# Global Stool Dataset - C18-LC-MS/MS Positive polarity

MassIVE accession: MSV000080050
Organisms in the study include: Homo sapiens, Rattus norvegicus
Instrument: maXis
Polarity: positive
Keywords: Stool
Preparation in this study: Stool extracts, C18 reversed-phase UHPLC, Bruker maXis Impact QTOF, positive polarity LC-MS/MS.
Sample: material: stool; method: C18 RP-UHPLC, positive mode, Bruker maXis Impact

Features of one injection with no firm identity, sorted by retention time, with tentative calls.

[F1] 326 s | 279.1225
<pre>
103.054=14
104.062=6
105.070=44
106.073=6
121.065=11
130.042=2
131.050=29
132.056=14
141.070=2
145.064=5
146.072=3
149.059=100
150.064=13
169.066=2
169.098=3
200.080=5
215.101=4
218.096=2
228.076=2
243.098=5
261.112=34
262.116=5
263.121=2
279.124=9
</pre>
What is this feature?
C15H19O5+; most likely C15H18O5 as [M+H]+. No structure assigned. Confidence 0.85.
Peak assignments: 103.054 C8H7+ | 105.070 C8H9+ | 121.065 C8H9O+ | 131.050 C9H7O+ | 132.056 C9H8O+• | 145.064 C10H9O+ | 149.059 C9H9O2+ | 261.112 C15H17O4+ | 279.124 C15H19O5+ (precursor)
Candidates for C15H18O5 [M+H]+, with the chance of each: CC(CC(=O)CC(C)c1ccc(C(=O)O)cc1)C(=O)O (in silico): 15% | not listed: 85%

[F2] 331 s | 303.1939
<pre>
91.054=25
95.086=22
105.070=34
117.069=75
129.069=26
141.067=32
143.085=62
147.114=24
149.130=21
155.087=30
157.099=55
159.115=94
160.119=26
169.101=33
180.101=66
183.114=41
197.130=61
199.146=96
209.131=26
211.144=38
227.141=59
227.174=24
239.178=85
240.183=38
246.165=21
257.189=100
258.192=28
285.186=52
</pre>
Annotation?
Composition C19H27O3+; not identified further.

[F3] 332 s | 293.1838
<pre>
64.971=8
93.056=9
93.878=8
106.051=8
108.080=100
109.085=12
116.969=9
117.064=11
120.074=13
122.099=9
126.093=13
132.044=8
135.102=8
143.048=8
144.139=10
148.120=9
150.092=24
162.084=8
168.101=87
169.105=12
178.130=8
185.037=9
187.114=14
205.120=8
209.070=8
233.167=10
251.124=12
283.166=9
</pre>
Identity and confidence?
C16H25N2O3+; most likely C16H24N2O3 as [M+H]+. No structure assigned. A better scan would help confirm this. Confidence 0.79.
Peak assignments: 108.080 C7H10N+ | 132.044 C8H6NO+ | 135.102 C6H15O3+ | 143.048 C10H7O+ | 144.139 C8H18NO+ | 150.092 C9H12NO+ | 168.101 C9H14NO2+

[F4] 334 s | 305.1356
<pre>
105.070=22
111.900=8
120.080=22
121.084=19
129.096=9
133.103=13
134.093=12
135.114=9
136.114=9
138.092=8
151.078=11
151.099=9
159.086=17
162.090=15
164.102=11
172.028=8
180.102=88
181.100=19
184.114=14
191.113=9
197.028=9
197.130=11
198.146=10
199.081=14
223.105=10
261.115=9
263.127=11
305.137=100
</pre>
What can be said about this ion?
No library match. Formula: undetermined. By mass alone: 138.092 C8H12NO+, 105.070 C8H9+.

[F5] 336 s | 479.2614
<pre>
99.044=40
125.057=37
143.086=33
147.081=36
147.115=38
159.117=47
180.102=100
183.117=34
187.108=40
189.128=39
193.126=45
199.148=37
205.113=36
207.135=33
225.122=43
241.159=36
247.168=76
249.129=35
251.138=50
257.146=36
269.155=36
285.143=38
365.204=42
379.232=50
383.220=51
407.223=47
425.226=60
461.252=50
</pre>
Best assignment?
Best ion formula, uncertain: C26H39O8+. A better scan would help confirm this. Confidence 0.80.
Peak assignments: 99.044 C5H7O2+ | 143.086 C11H11+ | 147.081 C10H11O+ | 147.115 C11H15+ | 159.117 C12H15+ | 183.117 C14H15+ | 189.128 C13H17O+ | 199.148 C15H19+ | 241.159 C17H21O+ | 247.168 C16H23O2+ | 269.155 C18H21O2+ | 379.232 C18H35O8+ | 383.220 C24H31O4+ | 407.223 C26H31O4+ | 461.252 C26H37O7+
Candidates for C26H38O8 [M+H]+, with the chance of each: C=C1CC2C(C)(CCC(=O)O)C(C(C)(C)O)CCC2(C)C2C(=O)OC(C)(C(=O)OC)C(=O)C12C: 14% | C=C1CC2C(C)(CCC(=O)O)C(C(C)(C)O)CCC2(C)C2(C(=O)OC)C(=O)C(C)(O)C(=O)C12C: 3% | not listed: 83%

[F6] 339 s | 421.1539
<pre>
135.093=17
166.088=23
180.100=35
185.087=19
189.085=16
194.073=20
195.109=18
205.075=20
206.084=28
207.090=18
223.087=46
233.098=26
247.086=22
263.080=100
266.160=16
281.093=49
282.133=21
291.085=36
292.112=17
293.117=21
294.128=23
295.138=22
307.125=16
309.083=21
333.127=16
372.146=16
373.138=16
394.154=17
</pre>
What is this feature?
Likely Losartan Carboxaldehyde, CCCCc1nc(Cl)c(C=O)n1Cc1ccc(-c2ccccc2-c2nn[nH]n2)cc1 or a close isomer (C22H21ClN6O, [M+H]+). A better scan would help confirm this. Confidence 0.77.
Peak assignments: 194.073 C11H13ClN+ | 205.075 C14H9N2+ | 233.098 C14H16ClN+• | 247.086 C16H11N2O+ | 263.080 C11H12ClN6+ | 281.093 C11H14ClN6O+ | 282.133 C15H16N5O+ | 293.117 C14H18ClN4O+
Candidates for C22H21ClN6O [M+H]+, with the chance of each: Losartan Carboxaldehyde, CCCCc1nc(Cl)c(C=O)n1Cc1ccc(-c2ccccc2-c2nn[nH]n2)cc1: 45% | not listed: 55%

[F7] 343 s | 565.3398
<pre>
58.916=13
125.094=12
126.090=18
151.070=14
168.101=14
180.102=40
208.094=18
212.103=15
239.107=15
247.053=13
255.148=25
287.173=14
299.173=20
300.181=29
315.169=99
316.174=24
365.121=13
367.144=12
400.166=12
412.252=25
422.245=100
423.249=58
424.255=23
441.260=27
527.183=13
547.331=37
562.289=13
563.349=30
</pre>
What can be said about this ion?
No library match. Formula candidates: C29H49N4O5S+, score 0.13. Losses from the precursor: H2O to 547.331.

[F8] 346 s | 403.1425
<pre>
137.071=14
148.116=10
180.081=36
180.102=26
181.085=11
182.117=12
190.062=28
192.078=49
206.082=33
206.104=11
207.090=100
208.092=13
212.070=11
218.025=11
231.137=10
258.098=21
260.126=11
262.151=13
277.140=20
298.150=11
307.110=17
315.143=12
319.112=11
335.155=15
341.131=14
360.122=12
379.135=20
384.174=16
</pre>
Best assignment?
Best ion formula, uncertain: C22H20ClN6+. Some main peaks are unassigned, so the spectrum may be mixed.

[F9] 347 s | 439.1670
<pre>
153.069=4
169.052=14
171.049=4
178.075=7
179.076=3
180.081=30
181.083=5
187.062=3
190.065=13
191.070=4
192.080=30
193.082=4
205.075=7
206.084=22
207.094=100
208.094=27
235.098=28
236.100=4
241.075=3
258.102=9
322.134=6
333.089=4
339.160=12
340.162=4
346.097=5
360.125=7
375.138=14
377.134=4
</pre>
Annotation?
[M+H]+ of C22H23ClN6O2; a weak lead is CC(O)CCc1nc(Cl)c(CO)n1Cc1ccc(-c2ccccc2-c2nn[nH]n2)cc1 or something close to it. Confidence 0.52.
Peak assignments: 169.052 C8H10ClN2+ | 180.081 C13H10N+ | 190.065 C14H8N+ | 205.075 C14H9N2+ | 206.084 C14H10N2+• | 207.094 C13H16Cl+
Candidates for C22H23ClN6O2 [M+H]+, with the chance of each: CC(O)CCc1nc(Cl)c(CO)n1Cc1ccc(-c2ccccc2-c2nn[nH]n2)cc1: 23% | CCCC(O)c1nc(Cl)c(CO)n1Cc1ccc(-c2ccccc2-c2nn[nH]n2)cc1: 6% | not listed: 71%

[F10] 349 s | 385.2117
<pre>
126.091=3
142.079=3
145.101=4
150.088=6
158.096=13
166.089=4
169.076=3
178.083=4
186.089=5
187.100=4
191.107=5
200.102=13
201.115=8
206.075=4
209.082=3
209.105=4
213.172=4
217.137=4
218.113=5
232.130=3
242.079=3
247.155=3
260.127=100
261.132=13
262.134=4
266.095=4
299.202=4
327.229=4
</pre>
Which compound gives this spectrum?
Best ion formula, uncertain: C22H29N2O4+. Confidence 0.77.
Peak assignments: 158.096 C11H12N+ | 191.107 C12H15O2+ | 209.105 C14H13N2+ | 260.127 C15H18NO3+

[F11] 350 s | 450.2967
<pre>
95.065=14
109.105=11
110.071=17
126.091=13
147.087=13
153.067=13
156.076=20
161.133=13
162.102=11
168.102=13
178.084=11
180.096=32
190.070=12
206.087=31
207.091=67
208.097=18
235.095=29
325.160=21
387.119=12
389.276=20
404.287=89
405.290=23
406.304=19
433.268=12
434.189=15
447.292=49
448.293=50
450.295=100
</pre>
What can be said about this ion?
Best ion formula, uncertain: C24H40N3O5+.

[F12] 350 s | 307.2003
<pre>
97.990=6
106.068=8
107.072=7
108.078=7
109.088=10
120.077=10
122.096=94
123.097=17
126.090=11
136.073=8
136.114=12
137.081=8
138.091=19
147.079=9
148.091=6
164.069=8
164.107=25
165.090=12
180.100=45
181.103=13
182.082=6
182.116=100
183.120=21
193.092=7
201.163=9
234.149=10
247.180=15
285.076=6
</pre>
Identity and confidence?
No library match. Formula: undetermined. Losses from the precursor: C2H4O2 to 247.180.

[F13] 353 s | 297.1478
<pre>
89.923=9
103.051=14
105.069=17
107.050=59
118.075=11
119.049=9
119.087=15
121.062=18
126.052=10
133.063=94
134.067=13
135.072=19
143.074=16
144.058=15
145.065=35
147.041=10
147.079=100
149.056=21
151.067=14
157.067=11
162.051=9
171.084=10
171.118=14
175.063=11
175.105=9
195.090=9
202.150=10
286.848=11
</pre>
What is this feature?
Composition C19H21O3+; not identified further. A better scan would help confirm this. Some main peaks are unassigned, so the spectrum may be mixed.

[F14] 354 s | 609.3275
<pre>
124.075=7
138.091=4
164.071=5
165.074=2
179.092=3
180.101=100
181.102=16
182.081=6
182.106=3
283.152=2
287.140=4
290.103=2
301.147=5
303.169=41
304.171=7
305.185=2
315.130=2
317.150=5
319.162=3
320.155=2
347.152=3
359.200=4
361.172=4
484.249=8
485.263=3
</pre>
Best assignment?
C33H45N4O7+; most likely C33H44N4O7 as [M+H]+. No structure assigned. Likely class: Tetrapyrroles and derivatives. Confidence 0.84.
Peak assignments: 124.075 C7H10NO+ | 164.071 C9H10NO2+ | 180.101 C10H14NO2+ | 182.081 C9H12NO3+ | 303.169 C17H23N2O3+ | 317.150 C17H21N2O4+ | 359.200 C25H27O2+ | 484.249 C31H34NO4+
Candidates for C33H44N4O7 [M+H]+, with the chance of each: CCC1=C(C)C(Cc2[nH]c(Cc3[nH]c(CC4NC(=O)C(C)=C4CCO)c(C)c3CCC(=O)O)c(CCC(=O)O)c2C)NC1=O: 30% | CC=C1C(=O)NC(Cc2[nH]c(Cc3[nH]c(=CC4NC(=O)C(C)C4CC)c(=CO)c3CCC(=O)O)c(CCC(=O)O)c2C)C1C: 4% | CCC1C(=O)NC(Cc2[nH]c(Cc3[nH]c(C=C4NC(=O)C(C)C4CC)c(C)c3CCC(=O)O)c(CCC(=O)O)c2C)C1=CO: 4% | not listed: 62%

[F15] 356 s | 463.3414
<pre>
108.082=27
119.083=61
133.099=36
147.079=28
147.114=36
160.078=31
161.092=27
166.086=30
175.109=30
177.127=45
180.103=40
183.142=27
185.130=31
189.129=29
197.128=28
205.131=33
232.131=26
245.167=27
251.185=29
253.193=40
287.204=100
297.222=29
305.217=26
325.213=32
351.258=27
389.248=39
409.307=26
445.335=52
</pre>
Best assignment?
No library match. Formula: undetermined.

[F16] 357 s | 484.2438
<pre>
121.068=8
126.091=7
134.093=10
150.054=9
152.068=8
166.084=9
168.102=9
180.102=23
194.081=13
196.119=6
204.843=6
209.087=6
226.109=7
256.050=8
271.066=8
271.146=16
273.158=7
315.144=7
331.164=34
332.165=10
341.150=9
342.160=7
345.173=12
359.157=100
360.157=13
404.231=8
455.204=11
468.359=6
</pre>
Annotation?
Best ion formula, uncertain: C26H34N3O6+. Confidence 0.53.
Peak assignments: 126.091 C7H12NO+ | 150.054 C8H8NO2+ | 168.102 C9H14NO2+ | 180.102 C10H14NO2+ | 194.081 C10H12NO3+ | 196.119 C7H18NO5+ | 271.146 C21H19+ | 273.158 C16H21N2O2+ | 331.164 C18H23N2O4+ | 341.150 C19H21N2O4+ | 345.173 C23H23NO2+• | 359.157 C19H23N2O5+ | 404.231 C25H30N3O2+ | 455.204 C24H29N3O6+•

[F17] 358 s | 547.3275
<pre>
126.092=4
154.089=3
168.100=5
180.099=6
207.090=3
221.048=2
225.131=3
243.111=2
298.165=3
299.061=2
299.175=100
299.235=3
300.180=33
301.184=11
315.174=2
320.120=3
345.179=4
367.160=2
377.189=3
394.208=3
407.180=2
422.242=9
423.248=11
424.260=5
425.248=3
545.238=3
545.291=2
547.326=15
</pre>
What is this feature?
C32H43N4O4+; most likely C32H42N4O4 as [M+H]+. No structure assigned. Confidence 0.76.
Peak assignments: 299.175 C18H23N2O2+ | 345.179 C19H25N2O4+ | 422.242 C25H32N3O3+ | 423.248 C25H33N3O3+• | 547.326 C32H43N4O4+ (precursor)

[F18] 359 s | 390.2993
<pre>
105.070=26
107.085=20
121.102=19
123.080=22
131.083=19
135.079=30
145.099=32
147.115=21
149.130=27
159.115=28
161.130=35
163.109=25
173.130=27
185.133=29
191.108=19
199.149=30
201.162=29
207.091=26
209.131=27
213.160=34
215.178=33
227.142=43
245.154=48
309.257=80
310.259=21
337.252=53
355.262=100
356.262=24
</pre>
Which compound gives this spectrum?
C24H40NO3+; most likely C24H39NO3 as [M+H]+. No structure assigned. Likely class: Steroids and steroid derivatives. Confidence 0.77.
Peak assignments: 105.070 C8H9+ | 107.085 C8H11+ | 121.102 C9H13+ | 123.080 C8H11O+ | 185.133 C14H17+ | 191.108 C12H15O2+ | 199.149 C15H19+ | 201.162 C15H21+ | 209.131 C16H17+ | 215.178 C16H23+ | 245.154 C16H21O2+ | 309.257 C23H33+ | 337.252 C24H33O+ | 355.262 C24H35O2+
Candidates, with the chance of each: CC(CCC(=O)O)C1CCC2C3CCC4CC(N)CCC4(C)C3CC(=O)C12C as [M+H]+ (in silico): 8% | CC(CCC(=O)O)C1CCC2C3CCC4CCCC(N)C4(C)C3CC(=O)C12C as [M+H]+: 5% | CC(C=CC(=O)O)C1CCC2C3CCC4CCCCC4(C)C3CC(=O)C12C as [M+NH4]+: 3% | not listed: 84%

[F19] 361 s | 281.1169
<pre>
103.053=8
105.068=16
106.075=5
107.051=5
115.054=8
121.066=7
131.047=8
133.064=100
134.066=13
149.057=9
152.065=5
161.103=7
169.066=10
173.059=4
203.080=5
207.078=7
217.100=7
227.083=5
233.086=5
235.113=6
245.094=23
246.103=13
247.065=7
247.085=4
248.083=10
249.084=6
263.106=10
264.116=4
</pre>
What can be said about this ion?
Composition C18H17O3+; not identified further. Confidence 1.00.
Peak assignments: 103.053 C8H7+ | 115.054 C9H7+ | 133.064 C9H9O+ | 173.059 C11H9O2+ | 217.100 C17H13+ | 235.113 C17H15O+ | 245.094 C18H13O+ | 246.103 C18H14O+• | 248.083 C17H12O2+• | 263.106 C18H15O2+
Candidates, with the chance of each: Enterolactone, O=C1OCC(Cc2cccc(O)c2)C1Cc1cccc(O)c1 as [M+H-H2O]+: 30% | 1,5-bis(3-hydroxyphenyl)-2-methylpenta-1,4-dien-3-one, CC(=Cc1cccc(O)c1)C(=O)C=Cc1cccc(O)c1 as [M+H]+: 3% | not listed: 67%
